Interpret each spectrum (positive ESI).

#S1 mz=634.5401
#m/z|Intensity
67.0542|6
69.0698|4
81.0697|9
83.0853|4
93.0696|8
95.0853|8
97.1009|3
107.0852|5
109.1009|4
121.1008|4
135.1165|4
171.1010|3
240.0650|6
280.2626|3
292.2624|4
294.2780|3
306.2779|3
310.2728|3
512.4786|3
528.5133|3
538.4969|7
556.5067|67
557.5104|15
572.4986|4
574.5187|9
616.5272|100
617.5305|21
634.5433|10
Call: Tentative composition C39H72NO5+. Confidence 0.59. Retention time: 9.2 min.
Fragment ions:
- 67.0542 C5H7+
- 69.0698 C5H9+
- 81.0697 C6H9+
- 83.0853 C6H11+
- 93.0696 C7H9+
- 95.0853 C7H11+
- 107.0852 C8H11+
- 109.1009 C8H13+
- 538.4969 C37H64NO+ loss of C2H8O4
- 556.5067 C37H66NO2+ loss of C2H6O3
- 574.5187 C37H68NO3+ loss of C2H4O2
- 616.5272 C39H70NO4+ loss of H2O
- 634.5433 C39H72NO5+ precursor

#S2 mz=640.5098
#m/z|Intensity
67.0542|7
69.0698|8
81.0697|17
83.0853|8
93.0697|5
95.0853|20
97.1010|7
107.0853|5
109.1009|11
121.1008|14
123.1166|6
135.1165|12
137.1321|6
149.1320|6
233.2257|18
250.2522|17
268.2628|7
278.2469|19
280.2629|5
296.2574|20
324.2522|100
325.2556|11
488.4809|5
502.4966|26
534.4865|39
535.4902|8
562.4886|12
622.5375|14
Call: Tentative composition C37H70NO7+. This scan alone may not settle the call. Confidence 0.88. Retention time: 9.4 min.
Fragment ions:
- 67.0542 C5H7+
- 69.0698 C5H9+
- 81.0697 C6H9+
- 83.0853 C6H11+
- 93.0697 C7H9+
- 95.0853 C7H11+
- 97.1010 C7H13+
- 107.0853 C8H11+
- 109.1009 C8H13+
- 123.1166 C9H15+
- 135.1165 C10H15+
- 137.1321 C10H17+
- 149.1320 C11H17+
- 233.2257 C17H29+
- 250.2522 C17H32N+
- 268.2628 C17H34NO+
- 278.2469 C18H32NO+
- 280.2629 C18H34NO+
- 296.2574 C18H34NO2+
- 324.2522 C19H34NO3+
- 488.4809 C33H62NO+
- 502.4966 C34H64NO+
- 534.4865 C34H64NO3+

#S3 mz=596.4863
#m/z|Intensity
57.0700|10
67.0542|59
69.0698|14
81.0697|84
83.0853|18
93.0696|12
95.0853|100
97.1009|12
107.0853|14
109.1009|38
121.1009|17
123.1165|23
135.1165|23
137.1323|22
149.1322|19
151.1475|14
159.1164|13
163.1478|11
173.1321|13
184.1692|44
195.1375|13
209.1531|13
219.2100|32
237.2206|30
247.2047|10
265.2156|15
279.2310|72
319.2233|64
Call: Tentative composition C35H66NO6+. Confidence 0.72. Retention time: 9.3 min.
Fragment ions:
- 57.0700 C4H9+
- 67.0542 C5H7+
- 69.0698 C5H9+
- 81.0697 C6H9+
- 83.0853 C6H11+
- 93.0696 C7H9+
- 95.0853 C7H11+
- 97.1009 C7H13+
- 107.0853 C8H11+
- 109.1009 C8H13+
- 123.1165 C9H15+
- 135.1165 C10H15+
- 137.1323 C10H17+
- 149.1322 C11H17+
- 151.1475 C11H19+
- 159.1164 C12H15+
- 163.1478 C12H19+
- 173.1321 C13H17+
- 184.1692 C11H22NO+
- 195.1375 C12H19O2+
- 209.1531 C13H21O2+
- 219.2100 C16H27+
- 237.2206 C16H29O+
- 247.2047 C17H27O+
- 265.2156 C17H29O2+
- 279.2310 C18H31O2+

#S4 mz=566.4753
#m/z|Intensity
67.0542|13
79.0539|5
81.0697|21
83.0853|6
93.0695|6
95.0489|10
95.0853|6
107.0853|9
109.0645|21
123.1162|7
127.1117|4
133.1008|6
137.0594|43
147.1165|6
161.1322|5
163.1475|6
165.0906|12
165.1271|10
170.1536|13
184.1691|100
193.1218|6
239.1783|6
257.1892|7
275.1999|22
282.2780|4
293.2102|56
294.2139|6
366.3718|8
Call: Tentative composition C34H64NO5+. This ion alone may not settle the call. Confidence 0.51. Retention time: 10.2 min.
Fragment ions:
- 67.0542 C5H7+
- 79.0539 C6H7+
- 81.0697 C6H9+
- 83.0853 C6H11+
- 93.0695 C7H9+
- 95.0489 C6H7O+
- 95.0853 C7H11+
- 107.0853 C8H11+
- 109.0645 C7H9O+
- 123.1162 C9H15+
- 127.1117 C8H15O+
- 133.1008 C10H13+
- 137.0594 C8H9O2+
- 147.1165 C11H15+
- 161.1322 C12H17+
- 163.1475 C12H19+
- 165.0906 C10H13O2+
- 165.1271 C11H17O+
- 170.1536 C10H20NO+
- 184.1691 C11H22NO+
- 193.1218 C12H17O2+
- 239.1783 C18H23+
- 257.1892 C18H25O+
- 275.1999 C18H27O2+
- 282.2780 C18H36NO+
- 293.2102 C18H29O3+
- 366.3718 C24H48NO+

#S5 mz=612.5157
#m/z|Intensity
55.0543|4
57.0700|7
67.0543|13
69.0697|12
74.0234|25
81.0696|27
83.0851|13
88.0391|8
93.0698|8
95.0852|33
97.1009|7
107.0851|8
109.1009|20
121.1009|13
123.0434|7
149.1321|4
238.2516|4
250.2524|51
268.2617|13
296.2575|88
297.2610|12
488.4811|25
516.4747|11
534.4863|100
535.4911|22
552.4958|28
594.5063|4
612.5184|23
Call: Neutral losses: C2H4O2 to 552.4958. Fragments with one fitting formula: 123.0434 C7H7O2+, 109.1009 C8H13+, 107.0851 C8H11+, 97.1009 C7H13+, 95.0852 C7H11+, 93.0698 C7H9+, 88.0391 C3H6NO2+, 83.0851 C6H11+, 81.0696 C6H9+, 74.0234 C2H4NO2+, 69.0697 C5H9+, 67.0543 C5H7+, 57.0700 C4H9+. Retention time: 10.5 min.

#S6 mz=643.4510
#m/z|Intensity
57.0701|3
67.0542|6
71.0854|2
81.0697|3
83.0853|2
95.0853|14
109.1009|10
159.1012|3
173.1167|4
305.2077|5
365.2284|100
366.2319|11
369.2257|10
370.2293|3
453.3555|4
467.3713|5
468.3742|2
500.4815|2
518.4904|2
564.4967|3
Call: Fragments with one fitting formula: 109.1009 C8H13+, 95.0853 C7H11+, 67.0542 C5H7+. Retention time: 9.7 min.

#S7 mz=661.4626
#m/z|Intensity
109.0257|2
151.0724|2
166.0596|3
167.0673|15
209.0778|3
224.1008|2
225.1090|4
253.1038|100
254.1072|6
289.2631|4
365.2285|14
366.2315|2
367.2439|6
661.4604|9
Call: Unknown. Retention time: 9.1 min.

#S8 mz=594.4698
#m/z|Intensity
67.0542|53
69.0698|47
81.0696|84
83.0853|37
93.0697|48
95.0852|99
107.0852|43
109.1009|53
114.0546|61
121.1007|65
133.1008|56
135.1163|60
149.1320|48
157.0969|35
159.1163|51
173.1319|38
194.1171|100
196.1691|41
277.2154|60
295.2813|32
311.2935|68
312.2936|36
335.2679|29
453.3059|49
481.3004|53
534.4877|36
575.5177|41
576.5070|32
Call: Fragments with one fitting formula: 173.1319 C13H17+, 159.1163 C12H15+, 157.0969 C7H13N2O2+, 149.1320 C11H17+, 135.1163 C10H15+, 133.1008 C10H13+, 114.0546 C5H8NO2+, 109.1009 C8H13+, 107.0852 C8H11+, 95.0852 C7H11+, 93.0697 C7H9+, 83.0853 C6H11+, 81.0696 C6H9+, 69.0698 C5H9+, 67.0542 C5H7+. Candidate ion formulas, none certain: C35H64NO6+ 0.43. Retention time: 9.0 min.

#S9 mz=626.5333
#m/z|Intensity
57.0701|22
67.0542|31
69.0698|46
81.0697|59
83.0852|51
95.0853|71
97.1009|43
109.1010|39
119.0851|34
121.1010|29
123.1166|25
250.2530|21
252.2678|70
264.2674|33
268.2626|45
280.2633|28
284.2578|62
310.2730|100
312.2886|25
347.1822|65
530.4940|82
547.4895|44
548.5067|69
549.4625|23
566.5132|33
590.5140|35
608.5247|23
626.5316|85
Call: Tentative composition C37H72NO6+. Confidence 0.83. Retention time: 9.6 min.
Fragment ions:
- 57.0701 C4H9+
- 67.0542 C5H7+
- 69.0698 C5H9+
- 81.0697 C6H9+
- 83.0852 C6H11+
- 95.0853 C7H11+
- 97.1009 C7H13+
- 109.1010 C8H13+
- 119.0851 C9H11+
- 123.1166 C9H15+
- 250.2530 C17H32N+
- 252.2678 C17H34N+
- 264.2674 C18H34N+
- 268.2626 C17H34NO+
- 280.2633 C18H34NO+
- 284.2578 C17H34NO2+
- 310.2730 C19H36NO2+
- 312.2886 C19H38NO2+
- 566.5132 C35H68NO4+ loss of C2H4O2
- 590.5140 C37H68NO4+ loss of 2 H2O
- 608.5247 C37H70NO5+ loss of H2O
- 626.5316 C37H72NO6+ precursor

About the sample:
Organism: Alternaria
Mass spectrometer: Q Exactive
Preparation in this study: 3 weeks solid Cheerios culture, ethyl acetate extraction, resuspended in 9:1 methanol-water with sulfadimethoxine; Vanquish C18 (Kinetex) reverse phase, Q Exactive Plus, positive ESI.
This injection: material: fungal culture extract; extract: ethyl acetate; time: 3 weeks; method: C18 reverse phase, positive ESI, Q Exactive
Title: Chemical and Genetic Fungal Diversity
Accession: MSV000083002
